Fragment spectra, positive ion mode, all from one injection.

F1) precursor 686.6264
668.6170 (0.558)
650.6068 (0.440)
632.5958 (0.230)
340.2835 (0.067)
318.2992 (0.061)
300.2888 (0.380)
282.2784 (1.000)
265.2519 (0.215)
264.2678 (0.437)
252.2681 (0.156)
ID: Tentatively the lipid Cer 41:0;O5 (C41H83NO6, [M+H]+). Eluted at 1411 s.
Fragment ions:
m/z 252.2681 C17H34N+
m/z 264.2678 C18H34N+
m/z 265.2519 C18H33O+
m/z 282.2784 C18H36NO+
m/z 300.2888 C18H38NO2+
m/z 318.2992 C18H40NO3+
m/z 340.2835 C20H38NO3+
m/z 632.5958 C41H78NO3+ (3 H2O lost)
m/z 650.6068 C41H80NO4+ (2 H2O lost)
m/z 668.6170 C41H82NO5+ (H2O lost)

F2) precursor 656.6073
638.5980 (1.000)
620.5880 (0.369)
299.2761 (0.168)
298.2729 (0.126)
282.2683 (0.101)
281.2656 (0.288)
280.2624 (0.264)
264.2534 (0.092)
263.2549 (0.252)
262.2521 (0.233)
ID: Ion formula probably C40H80NO5+. The selected precursor is its M+2 isotope peak. Eluted at 1412 s.

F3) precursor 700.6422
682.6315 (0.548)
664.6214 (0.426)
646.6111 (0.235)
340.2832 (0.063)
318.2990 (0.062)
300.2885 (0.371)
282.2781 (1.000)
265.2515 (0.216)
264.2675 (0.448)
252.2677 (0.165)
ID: C42H86NO6+; most likely C42H85NO6 as [M+H]+. No structure assigned. Eluted at 1442 s.
Fragment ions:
m/z 252.2677 C17H34N+
m/z 264.2675 C18H34N+
m/z 265.2515 C18H33O+
m/z 282.2781 C18H36NO+
m/z 300.2885 C18H38NO2+
m/z 318.2990 C18H40NO3+
m/z 340.2832 C20H38NO3+
m/z 646.6111 C42H80NO3+ (3 H2O lost)
m/z 664.6214 C42H82NO4+ (2 H2O lost)
m/z 682.6315 C42H84NO5+ (H2O lost)

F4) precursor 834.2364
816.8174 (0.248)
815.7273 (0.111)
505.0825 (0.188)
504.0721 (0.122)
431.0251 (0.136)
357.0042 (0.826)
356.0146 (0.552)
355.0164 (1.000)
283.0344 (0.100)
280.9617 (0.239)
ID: Likely siloxane background ion. This scan alone may not settle the call. Eluted at 1429 s.

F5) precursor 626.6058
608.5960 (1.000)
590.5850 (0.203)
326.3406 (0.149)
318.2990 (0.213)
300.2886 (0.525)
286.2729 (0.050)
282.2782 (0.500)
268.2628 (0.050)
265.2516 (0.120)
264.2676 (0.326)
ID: Tentatively the lipid Cer 39:0;O3 (C39H79NO4, [M+H]+). Eluted at 1425 s.
Fragment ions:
m/z 264.2676 C18H34N+
m/z 265.2516 C18H33O+
m/z 268.2628 C17H34NO+
m/z 282.2782 C18H36NO+
m/z 286.2729 C17H36NO2+
m/z 300.2886 C18H38NO2+
m/z 318.2990 C18H40NO3+
m/z 326.3406 C21H44NO+
m/z 590.5850 C39H76NO2+ (2 H2O lost)
m/z 608.5960 C39H78NO3+ (H2O lost)

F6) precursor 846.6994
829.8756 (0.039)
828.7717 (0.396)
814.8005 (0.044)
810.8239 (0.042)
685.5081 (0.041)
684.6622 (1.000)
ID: Ion formula probably C48H96NO10+. This scan alone may not settle the call. Eluted at 1446 s.
Fragment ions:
m/z 684.6622 C46H86NO2+

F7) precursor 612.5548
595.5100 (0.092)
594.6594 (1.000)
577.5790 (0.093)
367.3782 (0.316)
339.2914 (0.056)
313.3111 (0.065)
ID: Ion formula probably C37H74NO5+. Some main peaks are unassigned, so the spectrum may be mixed. Eluted at 1418 s.

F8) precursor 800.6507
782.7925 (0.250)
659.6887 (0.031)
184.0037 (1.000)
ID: Ion formula probably C46H91NO7P+. This scan alone may not settle the call. Eluted at 1420 s.

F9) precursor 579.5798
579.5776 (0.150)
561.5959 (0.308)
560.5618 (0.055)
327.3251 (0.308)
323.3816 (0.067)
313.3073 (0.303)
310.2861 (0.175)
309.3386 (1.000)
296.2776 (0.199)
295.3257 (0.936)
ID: Ion formula C37H75N2O2+; adduct and structure open. This scan alone may not settle the call. Eluted at 1425 s.

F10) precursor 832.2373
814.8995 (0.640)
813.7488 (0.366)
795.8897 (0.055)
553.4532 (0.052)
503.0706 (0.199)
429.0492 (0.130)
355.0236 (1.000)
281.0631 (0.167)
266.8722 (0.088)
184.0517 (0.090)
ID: Likely siloxane background ion. This scan alone may not settle the call. Eluted at 1439 s.

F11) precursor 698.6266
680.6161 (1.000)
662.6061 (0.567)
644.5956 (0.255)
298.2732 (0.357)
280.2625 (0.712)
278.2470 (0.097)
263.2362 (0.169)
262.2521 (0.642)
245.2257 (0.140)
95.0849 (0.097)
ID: C42H84NO6+; most likely C42H83NO6 as [M+H]+. No structure assigned. Eluted at 1413 s.
Fragment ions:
m/z 95.0849 C7H11+
m/z 245.2257 C18H29+
m/z 262.2521 C18H32N+
m/z 263.2362 C18H31O+
m/z 278.2470 C18H32NO+
m/z 280.2625 C18H34NO+
m/z 298.2732 C18H36NO2+
m/z 644.5956 C42H78NO3+ (3 H2O lost)
m/z 662.6061 C42H80NO4+ (2 H2O lost)
m/z 680.6161 C42H82NO5+ (H2O lost)

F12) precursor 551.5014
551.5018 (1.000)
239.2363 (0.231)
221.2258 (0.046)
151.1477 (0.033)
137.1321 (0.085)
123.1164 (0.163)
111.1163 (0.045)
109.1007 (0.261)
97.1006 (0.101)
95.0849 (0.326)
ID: Ion formula C35H67O4+; adduct and structure open. Eluted at 1412 s.
Fragment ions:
m/z 95.0849 C7H11+
m/z 97.1006 C7H13+
m/z 109.1007 C8H13+
m/z 111.1163 C8H15+
m/z 123.1164 C9H15+
m/z 137.1321 C10H17+
m/z 151.1477 C11H19+
m/z 221.2258 C16H29+
m/z 239.2363 C16H31O+
m/z 551.5018 precursor

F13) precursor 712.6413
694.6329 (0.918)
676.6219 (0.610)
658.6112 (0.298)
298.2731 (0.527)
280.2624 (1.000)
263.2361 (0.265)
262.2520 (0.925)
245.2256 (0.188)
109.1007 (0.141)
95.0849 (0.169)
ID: Tentatively the lipid Cer 43:1;O5 (C43H85NO6, [M+H]+). Eluted at 1445 s.
Fragment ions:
m/z 95.0849 C7H11+
m/z 109.1007 C8H13+
m/z 245.2256 C18H29+
m/z 262.2520 C18H32N+
m/z 263.2361 C18H31O+
m/z 280.2624 C18H34NO+
m/z 298.2731 C18H36NO2+
m/z 658.6112 C43H80NO3+ (3 H2O lost)
m/z 676.6219 C43H82NO4+ (2 H2O lost)
m/z 694.6329 C43H84NO5+ (H2O lost)

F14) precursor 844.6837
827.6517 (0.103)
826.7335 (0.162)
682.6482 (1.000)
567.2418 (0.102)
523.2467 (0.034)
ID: Probably HexCer 42:1;O4, C48H93NO10, as [M+H]+. This scan alone may not settle the call. Eluted at 1423 s.
Fragment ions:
m/z 682.6482 C46H84NO2+

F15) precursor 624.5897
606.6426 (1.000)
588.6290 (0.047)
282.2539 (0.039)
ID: Ion formula probably C39H78NO4+. Some main peaks are unassigned, so the spectrum may be mixed. Eluted at 1400 s.

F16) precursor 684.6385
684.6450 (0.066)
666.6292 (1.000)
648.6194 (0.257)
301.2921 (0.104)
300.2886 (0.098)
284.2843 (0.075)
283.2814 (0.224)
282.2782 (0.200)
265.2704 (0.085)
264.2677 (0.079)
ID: Ion formula C42H84NO5+; adduct and structure open. The selected precursor is its M+2 isotope peak. Eluted at 1429 s.

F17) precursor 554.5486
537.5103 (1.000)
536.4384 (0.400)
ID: Ion formula probably C35H72NO3+. Eluted at 1425 s.

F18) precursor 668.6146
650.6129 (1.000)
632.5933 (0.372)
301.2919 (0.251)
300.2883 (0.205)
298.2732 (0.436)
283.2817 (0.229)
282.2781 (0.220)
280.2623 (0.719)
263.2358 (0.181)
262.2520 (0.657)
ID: Ion formula C41H82NO5+; adduct and structure open. Eluted at 1450 s.
Fragment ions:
m/z 262.2520 C18H32N+
m/z 263.2358 C18H31O+
m/z 280.2623 C18H34NO+
m/z 282.2781 C18H36NO+
m/z 298.2732 C18H36NO2+
m/z 300.2883 C18H38NO2+
m/z 632.5933 C41H78NO3+ (2 H2O lost)

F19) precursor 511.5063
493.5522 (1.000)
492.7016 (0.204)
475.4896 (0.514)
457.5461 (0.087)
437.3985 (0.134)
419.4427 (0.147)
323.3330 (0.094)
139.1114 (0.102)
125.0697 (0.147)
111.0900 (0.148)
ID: Ion formula C33H67O3+; adduct and structure open. This scan alone may not settle the call. Eluted at 1448 s.

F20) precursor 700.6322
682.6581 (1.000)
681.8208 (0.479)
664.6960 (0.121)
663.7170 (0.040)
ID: Ion formula probably C42H84NO6+. The selected precursor is its M+2 isotope peak. Eluted at 1416 s.

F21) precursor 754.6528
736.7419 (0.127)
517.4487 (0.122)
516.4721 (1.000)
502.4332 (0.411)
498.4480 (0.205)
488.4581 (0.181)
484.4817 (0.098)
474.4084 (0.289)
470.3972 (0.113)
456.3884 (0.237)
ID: C45H88NO7+; most likely C45H87NO7 as [M+H]+. No structure assigned. This scan alone may not settle the call. Eluted at 1399 s.
Fragment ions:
m/z 488.4581 C33H60O2+•
m/z 498.4480 C30H60NO4+

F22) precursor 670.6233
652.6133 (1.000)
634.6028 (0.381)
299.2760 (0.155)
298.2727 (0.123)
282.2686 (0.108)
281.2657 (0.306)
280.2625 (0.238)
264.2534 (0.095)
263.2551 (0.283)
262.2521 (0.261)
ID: Ion formula probably C41H82NO5+. The selected precursor is its M+2 isotope peak. Eluted at 1443 s.

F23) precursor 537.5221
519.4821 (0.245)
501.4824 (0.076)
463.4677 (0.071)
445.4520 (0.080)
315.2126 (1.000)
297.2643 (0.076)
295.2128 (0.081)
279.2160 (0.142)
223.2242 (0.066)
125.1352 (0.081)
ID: Ion formula probably C35H69O3+. This scan alone may not settle the call. Some main peaks are unassigned, so the spectrum may be mixed. Eluted at 1424 s.

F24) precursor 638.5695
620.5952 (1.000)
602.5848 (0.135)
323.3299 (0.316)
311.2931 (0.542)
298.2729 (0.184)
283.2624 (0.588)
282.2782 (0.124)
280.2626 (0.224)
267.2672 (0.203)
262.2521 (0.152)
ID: Ion formula probably C39H76NO5+. Eluted at 1419 s.
Fragment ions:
m/z 262.2521 C18H32N+
m/z 267.2672 C18H35O+
m/z 280.2626 C18H34NO+
m/z 282.2782 C18H36NO+
m/z 283.2624 C18H35O2+
m/z 298.2729 C18H36NO2+
m/z 311.2931 C20H39O2+
m/z 323.3299 C22H43O+

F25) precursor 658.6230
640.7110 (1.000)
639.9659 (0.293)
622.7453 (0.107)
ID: Ion formula probably C40H82NO5+. The selected precursor is its M+2 isotope peak. Eluted at 1431 s.

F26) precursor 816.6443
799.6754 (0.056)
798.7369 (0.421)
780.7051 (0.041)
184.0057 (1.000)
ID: Ion formula probably C46H91NO8P+. This scan alone may not settle the call. Eluted at 1418 s.

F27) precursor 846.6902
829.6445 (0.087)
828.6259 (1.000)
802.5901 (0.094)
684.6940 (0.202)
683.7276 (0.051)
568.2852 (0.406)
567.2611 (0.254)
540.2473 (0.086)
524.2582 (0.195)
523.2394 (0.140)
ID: Ion formula probably C48H97NO8P+. This scan alone may not settle the call. Some main peaks are unassigned, so the spectrum may be mixed. Eluted at 1418 s.

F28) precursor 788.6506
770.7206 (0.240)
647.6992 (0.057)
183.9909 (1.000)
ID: Ion formula probably C45H91NO7P+. This scan alone may not settle the call. Eluted at 1410 s.
Fragment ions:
m/z 183.9909 C7H5O4P+•

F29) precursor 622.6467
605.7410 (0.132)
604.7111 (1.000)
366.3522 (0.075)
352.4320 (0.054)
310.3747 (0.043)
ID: Likely inorganic or metal-containing ion. This scan alone may not settle the call. Eluted at 1444 s.

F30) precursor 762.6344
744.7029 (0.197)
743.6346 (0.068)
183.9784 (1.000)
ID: Ion formula probably C43H89NO7P+. This scan alone may not settle the call. Eluted at 1406 s.

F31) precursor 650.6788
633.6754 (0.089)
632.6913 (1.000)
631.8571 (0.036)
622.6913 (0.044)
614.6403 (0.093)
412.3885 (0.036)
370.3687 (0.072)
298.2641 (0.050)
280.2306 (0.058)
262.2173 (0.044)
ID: Ion formula probably C43H88NO2+. This scan alone may not settle the call. Eluted at 1449 s.

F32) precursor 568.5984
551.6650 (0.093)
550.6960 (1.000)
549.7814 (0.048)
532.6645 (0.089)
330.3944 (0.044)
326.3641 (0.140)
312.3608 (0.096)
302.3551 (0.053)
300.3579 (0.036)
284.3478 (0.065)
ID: Likely inorganic or metal-containing ion. This scan alone may not settle the call. Eluted at 1408 s.

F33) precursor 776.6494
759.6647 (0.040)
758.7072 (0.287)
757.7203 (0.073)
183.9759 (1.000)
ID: Ion formula probably C44H91NO7P+. Eluted at 1419 s.

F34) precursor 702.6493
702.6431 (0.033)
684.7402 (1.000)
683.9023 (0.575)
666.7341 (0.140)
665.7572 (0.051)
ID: Ion formula probably C42H86NO6+. The selected precursor is its M+2 isotope peak. Eluted at 1443 s.

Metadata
Source given for the study: soil microbial community
MS platform: LTQ Orbitrap Velos Pro
Sample metadata: time: 20 min after wet-up; treatment: rewetting with water to 19% gravimetric water; material: arid grassland soil; method: LC-MS/MS positive mode, reversed-phase lipidomics
Title: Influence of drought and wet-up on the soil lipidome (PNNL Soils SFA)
Tags: soil lipidomics, drought, wet-up
MassIVE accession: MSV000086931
